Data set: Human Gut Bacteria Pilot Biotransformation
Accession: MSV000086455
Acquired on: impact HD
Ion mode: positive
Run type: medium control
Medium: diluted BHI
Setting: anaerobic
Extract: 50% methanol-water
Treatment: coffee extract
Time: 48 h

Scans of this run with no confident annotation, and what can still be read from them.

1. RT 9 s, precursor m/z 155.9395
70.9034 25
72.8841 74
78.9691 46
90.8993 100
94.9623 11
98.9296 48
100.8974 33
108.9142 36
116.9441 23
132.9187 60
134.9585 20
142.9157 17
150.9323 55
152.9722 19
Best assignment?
Likely inorganic or metal-containing ion. Estimated probability 0.80.

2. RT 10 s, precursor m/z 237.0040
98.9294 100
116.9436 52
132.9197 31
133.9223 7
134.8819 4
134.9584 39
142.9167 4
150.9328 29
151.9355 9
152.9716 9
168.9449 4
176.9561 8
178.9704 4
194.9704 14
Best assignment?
Likely inorganic or metal-containing ion. Estimated probability 0.80.

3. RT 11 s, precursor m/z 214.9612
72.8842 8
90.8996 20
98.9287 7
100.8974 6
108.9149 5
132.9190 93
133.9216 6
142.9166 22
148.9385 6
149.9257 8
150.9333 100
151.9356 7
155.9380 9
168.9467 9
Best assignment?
Likely inorganic or metal-containing ion. Estimated probability 0.80.

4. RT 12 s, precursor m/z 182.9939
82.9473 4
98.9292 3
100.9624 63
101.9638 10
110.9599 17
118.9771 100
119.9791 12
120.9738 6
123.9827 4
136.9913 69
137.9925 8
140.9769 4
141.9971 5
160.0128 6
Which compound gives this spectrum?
Likely inorganic or metal-containing ion. Estimated probability 0.80.

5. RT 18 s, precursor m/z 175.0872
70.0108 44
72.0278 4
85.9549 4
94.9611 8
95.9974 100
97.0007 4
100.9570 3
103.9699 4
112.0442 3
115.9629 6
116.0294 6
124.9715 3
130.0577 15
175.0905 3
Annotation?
Likely inorganic or metal-containing ion. This scan alone may not settle the call. Estimated probability 0.78.

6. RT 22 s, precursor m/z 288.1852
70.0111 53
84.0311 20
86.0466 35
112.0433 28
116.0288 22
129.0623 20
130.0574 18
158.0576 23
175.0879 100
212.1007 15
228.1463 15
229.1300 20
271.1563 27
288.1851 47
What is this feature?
Not annotated.

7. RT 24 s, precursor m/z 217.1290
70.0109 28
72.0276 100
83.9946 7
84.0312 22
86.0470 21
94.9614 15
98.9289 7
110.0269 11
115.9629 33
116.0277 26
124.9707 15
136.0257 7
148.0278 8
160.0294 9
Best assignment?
Likely inorganic or metal-containing ion. This scan alone may not settle the call. Estimated probability 0.75.

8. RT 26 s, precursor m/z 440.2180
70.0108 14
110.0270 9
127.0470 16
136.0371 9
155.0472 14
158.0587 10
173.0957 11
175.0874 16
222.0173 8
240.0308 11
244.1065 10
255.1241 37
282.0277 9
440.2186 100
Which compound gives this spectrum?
No annotation.

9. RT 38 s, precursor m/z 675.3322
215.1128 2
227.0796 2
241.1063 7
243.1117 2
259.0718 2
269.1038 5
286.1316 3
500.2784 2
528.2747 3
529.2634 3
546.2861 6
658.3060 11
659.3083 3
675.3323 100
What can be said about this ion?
Precursor loses NH3 to 658.3060, C5H7NO3 to 546.2861.

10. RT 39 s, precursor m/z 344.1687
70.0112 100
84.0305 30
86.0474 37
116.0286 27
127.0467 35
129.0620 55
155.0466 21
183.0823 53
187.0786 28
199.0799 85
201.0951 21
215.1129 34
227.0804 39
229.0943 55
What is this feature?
Not annotated.

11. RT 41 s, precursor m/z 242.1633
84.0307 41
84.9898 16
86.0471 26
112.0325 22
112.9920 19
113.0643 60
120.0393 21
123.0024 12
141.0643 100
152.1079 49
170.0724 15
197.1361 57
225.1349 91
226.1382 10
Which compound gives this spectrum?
Precursor loses NH3 to 225.1349.

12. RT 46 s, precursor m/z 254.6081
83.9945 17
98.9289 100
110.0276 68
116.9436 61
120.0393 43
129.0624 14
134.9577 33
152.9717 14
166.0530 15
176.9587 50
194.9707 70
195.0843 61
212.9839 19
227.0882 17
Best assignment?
Likely inorganic or metal-containing ion. This scan alone may not settle the call. Estimated probability 0.77.

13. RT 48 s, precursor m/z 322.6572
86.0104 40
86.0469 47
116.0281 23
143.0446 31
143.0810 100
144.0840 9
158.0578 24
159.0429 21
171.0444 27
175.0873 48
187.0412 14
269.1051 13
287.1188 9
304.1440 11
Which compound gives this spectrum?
Unassigned.

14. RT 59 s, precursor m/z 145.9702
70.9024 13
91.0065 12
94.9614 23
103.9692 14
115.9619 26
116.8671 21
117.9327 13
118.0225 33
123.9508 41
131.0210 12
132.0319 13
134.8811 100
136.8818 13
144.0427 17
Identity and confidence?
Likely inorganic or metal-containing ion. Estimated probability 0.65.

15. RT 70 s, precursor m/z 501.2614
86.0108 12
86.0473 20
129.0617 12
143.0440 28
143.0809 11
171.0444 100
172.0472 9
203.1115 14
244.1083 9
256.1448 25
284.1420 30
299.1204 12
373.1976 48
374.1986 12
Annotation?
By mass alone: 143.0809 C6H11N2O2+.

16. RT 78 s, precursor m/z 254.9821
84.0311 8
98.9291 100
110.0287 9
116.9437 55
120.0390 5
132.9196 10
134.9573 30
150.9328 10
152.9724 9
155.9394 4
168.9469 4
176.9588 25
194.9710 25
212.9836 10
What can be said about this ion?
Likely inorganic or metal-containing ion. Estimated probability 0.80.

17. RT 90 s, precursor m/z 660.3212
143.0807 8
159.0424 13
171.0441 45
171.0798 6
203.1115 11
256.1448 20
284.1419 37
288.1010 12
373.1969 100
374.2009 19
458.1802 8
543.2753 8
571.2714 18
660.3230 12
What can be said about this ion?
By mass alone: 143.0807 C6H11N2O2+.

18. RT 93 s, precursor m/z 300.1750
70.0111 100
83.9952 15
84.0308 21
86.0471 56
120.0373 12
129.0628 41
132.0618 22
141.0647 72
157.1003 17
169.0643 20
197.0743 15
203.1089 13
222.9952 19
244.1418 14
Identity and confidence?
Unassigned.

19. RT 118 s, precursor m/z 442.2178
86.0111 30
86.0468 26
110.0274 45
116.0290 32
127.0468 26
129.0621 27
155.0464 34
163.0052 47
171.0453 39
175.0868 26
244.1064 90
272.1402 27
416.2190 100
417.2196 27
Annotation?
Not annotated.

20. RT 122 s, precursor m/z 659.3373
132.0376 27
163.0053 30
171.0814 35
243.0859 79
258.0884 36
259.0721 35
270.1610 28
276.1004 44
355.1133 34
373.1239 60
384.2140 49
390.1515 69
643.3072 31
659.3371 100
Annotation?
No confident match or formula.

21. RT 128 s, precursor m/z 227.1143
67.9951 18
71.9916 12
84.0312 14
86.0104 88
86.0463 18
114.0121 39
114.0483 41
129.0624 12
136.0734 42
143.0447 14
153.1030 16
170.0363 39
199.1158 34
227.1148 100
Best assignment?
By mass alone: 153.1030 C8H13N2O+, 143.0447 C5H7N2O3+.

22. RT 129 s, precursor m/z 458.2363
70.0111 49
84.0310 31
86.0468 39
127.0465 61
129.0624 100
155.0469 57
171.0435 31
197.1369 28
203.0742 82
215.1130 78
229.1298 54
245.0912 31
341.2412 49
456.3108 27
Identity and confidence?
Not annotated.

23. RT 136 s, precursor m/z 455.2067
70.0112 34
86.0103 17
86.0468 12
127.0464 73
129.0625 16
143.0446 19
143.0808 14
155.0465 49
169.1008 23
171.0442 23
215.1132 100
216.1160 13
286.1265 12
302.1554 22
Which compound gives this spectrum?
By mass alone: 169.1008 C13H13+, 143.0808 C6H11N2O2+, 143.0446 C5H7N2O3+.

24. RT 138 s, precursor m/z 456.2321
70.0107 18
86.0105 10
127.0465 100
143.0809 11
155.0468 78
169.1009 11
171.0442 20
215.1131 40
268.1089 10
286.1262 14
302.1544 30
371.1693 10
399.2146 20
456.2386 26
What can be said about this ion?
By mass alone: 169.1009 C13H13+, 143.0809 C6H11N2O2+.

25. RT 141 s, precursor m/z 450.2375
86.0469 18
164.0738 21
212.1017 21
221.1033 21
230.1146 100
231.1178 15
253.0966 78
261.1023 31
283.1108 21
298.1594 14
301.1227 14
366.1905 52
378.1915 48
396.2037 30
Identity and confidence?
Precursor loses 3 H2O to 396.2037.

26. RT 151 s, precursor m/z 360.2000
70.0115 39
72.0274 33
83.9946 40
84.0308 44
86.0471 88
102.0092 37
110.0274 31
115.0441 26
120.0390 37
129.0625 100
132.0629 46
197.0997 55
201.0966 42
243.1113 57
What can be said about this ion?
Unknown.

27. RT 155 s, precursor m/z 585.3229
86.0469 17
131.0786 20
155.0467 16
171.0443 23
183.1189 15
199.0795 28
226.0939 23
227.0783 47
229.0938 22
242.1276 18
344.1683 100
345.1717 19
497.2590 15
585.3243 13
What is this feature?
No confident match or formula.

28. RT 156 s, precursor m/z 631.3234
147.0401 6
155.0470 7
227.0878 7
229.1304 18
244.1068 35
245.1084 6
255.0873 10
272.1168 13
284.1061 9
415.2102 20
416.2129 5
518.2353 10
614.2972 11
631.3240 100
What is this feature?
Formula candidates: C25H51N4O12S+, score 0.09. Precursor loses NH3 to 614.2972.

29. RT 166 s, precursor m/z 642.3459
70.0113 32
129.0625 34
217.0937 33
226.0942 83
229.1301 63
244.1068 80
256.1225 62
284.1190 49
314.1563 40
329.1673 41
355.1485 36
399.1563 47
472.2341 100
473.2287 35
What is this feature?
Unassigned.
